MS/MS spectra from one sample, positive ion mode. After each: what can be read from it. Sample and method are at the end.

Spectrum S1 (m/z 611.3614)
strong (>30%): 499.2386 [C32H36O3P+] 500.2422
medium (5-30%): 443.1767 [C28H28O3P+] 555.3018 [C36H44O3P+] 556.3044
weak (<5%): 444.1800
ID: Best ion formula, uncertain: C40H52O3P+. Class: Benzene and substituted derivatives. Retention time: 16.2 min.
Possible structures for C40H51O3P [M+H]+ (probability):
  CC(C)(C)c1ccc(OP(Oc2ccc(-c3ccccc3)cc2)Oc2ccc(C(C)(C)C)cc2C(C)(C)C)c(C(C)(C)C)c1 (in silico): 10%
  other: 90%

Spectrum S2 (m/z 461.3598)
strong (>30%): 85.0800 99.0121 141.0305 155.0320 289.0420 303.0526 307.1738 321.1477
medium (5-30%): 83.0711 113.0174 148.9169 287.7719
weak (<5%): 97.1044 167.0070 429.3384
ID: Best ion formula, uncertain: C29H49O4+. A better scan would help confirm this. Much of the strong signal is not assigned to this ion. Retention time: 16.0 min.

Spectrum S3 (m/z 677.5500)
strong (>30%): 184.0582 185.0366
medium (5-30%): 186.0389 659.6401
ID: Likely inorganic or metal-containing ion. A better scan would help confirm this. Retention time: 15.6 min.

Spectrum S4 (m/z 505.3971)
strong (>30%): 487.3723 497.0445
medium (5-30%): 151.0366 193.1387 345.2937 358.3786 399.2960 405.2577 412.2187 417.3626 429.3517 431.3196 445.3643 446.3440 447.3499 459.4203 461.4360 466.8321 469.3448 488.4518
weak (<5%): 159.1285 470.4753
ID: Best ion formula, uncertain: C30H53N2O4+. A better scan would help confirm this. Much of the strong signal is not assigned to this ion. Retention time: 15.7 min.

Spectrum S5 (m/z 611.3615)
strong (>30%): 499.2383 [C32H36O3P+]
medium (5-30%): 443.1765 [C28H28O3P+] 555.3014 [C36H44O3P+]
ID: Best ion formula, uncertain: C40H52O3P+. Class: Benzene and substituted derivatives. Retention time: 15.6 min.
Possible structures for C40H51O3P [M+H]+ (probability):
  CC(C)(C)c1ccc(OP(Oc2ccc(-c3ccccc3)cc2)Oc2ccc(C(C)(C)C)cc2C(C)(C)C)c(C(C)(C)C)c1 (in silico): 10%
  other: 90%

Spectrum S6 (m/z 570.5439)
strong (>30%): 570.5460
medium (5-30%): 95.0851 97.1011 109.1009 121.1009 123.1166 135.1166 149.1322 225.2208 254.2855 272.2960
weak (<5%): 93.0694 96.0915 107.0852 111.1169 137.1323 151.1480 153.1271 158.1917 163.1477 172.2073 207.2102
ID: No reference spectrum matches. No formula scored well. Small ions: 163.1477 C12H19+, 153.1271 C10H17O+, 151.1480 C11H19+, 149.1322 C11H17+, 137.1323 C10H17+, 135.1166 C10H15+, 123.1166 C9H15+, 121.1009 C9H13+, 111.1169 C8H15+, 109.1009 C8H13+, 107.0852 C8H11+, 97.1011 C7H13+, 95.0851 C7H11+, 93.0694 C7H9+. Retention time: 15.7 min.

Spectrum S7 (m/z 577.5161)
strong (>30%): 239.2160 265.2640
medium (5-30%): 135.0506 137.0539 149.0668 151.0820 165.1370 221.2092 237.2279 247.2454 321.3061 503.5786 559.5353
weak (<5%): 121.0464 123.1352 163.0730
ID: Best ion formula, uncertain: C37H69O4+. Retention time: 16.3 min.

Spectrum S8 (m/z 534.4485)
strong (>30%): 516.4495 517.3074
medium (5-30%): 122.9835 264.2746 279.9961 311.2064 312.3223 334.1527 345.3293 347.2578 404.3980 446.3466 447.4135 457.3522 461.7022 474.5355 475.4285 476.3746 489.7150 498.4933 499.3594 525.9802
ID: Best ion formula, uncertain: C33H60NO4+. A better scan would help confirm this. Much of the strong signal is not assigned to this ion. Retention time: 15.2 min.

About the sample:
Organism or sample type: Homo sapiens
Acquired on: LTQ Velos ETD
Study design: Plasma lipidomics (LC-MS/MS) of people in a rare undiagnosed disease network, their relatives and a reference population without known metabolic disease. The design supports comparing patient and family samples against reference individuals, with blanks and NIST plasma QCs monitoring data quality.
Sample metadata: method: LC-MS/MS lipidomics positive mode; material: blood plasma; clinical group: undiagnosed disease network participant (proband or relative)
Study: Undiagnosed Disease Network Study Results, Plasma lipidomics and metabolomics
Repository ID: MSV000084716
